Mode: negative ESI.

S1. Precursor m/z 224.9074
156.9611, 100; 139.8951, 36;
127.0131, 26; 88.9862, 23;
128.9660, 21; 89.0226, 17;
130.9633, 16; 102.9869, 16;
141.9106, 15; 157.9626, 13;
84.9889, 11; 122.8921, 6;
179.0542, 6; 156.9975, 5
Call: Likely inorganic or metal-containing ion. Observed at 0.7 min. Collision energy 30.

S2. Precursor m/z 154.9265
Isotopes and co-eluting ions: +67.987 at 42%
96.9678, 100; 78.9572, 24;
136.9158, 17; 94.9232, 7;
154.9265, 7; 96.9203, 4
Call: Likely inorganic or metal-containing ion. Observed at 0.8 min. Collision energy 30.

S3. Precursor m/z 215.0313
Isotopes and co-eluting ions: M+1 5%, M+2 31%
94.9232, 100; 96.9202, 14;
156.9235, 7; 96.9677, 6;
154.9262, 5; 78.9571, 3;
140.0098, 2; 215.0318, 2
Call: Likely inorganic or metal-containing ion. Observed at 0.8 min. Collision energy 30.

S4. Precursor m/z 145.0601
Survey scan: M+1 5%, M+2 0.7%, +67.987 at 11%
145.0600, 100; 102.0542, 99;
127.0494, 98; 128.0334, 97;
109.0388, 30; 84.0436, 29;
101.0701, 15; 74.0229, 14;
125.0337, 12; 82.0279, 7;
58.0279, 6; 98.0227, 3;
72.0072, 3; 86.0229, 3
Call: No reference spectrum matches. No confident formula. Mass differences fit NH3 to 128.0334, H2O to 127.0494, 2 H2O to 109.0388, HNCO to 102.0542. Observed at 0.9 min. Collision energy 30.

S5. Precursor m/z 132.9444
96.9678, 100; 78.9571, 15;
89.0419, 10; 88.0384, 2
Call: Likely inorganic or metal-containing ion. Observed at 0.9 min. Collision energy 30.

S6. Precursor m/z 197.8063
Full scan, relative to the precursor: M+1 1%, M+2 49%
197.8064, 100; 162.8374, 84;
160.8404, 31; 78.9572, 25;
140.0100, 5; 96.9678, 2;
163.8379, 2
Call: Likely inorganic or metal-containing ion. This scan alone may not settle the call. Observed at 0.9 min. Collision energy 30.

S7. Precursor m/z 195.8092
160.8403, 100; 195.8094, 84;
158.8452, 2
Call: Likely inorganic or metal-containing ion. The spectrum may be mixed. Observed at 0.9 min. Collision energy 30.

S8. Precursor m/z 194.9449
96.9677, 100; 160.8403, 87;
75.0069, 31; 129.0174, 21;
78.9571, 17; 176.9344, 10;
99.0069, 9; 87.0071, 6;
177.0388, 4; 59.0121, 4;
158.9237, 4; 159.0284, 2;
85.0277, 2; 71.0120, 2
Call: Reads as salt cluster ion (C2H5O6PK-). The spectrum may be mixed. Observed at 0.9 min. Collision energy 30.

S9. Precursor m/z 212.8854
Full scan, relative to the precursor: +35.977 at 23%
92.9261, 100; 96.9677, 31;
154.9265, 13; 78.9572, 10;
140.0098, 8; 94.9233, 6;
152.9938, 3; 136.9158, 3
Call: Likely inorganic or metal-containing ion. Observed at 1.0 min. Collision energy 30.

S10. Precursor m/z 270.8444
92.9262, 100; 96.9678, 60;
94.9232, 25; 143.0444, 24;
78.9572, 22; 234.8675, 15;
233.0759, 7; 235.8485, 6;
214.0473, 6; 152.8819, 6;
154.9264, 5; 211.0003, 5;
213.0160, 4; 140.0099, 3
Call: Likely inorganic or metal-containing ion. Observed at 1.0 min. Collision energy 30.

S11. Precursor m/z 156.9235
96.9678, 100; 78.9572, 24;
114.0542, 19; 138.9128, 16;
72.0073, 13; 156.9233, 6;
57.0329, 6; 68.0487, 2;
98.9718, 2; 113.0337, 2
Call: Likely inorganic or metal-containing ion. Observed at 1.0 min. Collision energy 30.

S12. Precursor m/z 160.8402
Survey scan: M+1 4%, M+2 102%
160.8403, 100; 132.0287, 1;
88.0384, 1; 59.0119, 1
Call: Likely inorganic or metal-containing ion. This scan alone may not settle the call. Observed at 1.0 min. Collision energy 30.

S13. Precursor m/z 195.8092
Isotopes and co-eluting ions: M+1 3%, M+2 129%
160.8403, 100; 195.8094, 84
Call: Likely inorganic or metal-containing ion. Observed at 1.0 min. Collision energy 30.

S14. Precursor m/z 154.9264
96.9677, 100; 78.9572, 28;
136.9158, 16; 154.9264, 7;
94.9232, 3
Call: Likely inorganic or metal-containing ion. Observed at 1.0 min. Collision energy 30.

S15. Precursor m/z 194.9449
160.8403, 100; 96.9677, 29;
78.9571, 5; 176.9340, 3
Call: Likely inorganic or metal-containing ion. Observed at 1.0 min. Collision energy 30.

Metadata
Sample origin: Homo sapiens
Run details: strain: RKO; genotype: SIRT3 knockdown (shSIRT3); method: negative mode, HSS T3 reversed phase; treatment: nicotinamide 10 mM for 6 h, then pyruvate deprivation; time: 72 h pyruvate deprivation; material: colorectal cancer cells
Study: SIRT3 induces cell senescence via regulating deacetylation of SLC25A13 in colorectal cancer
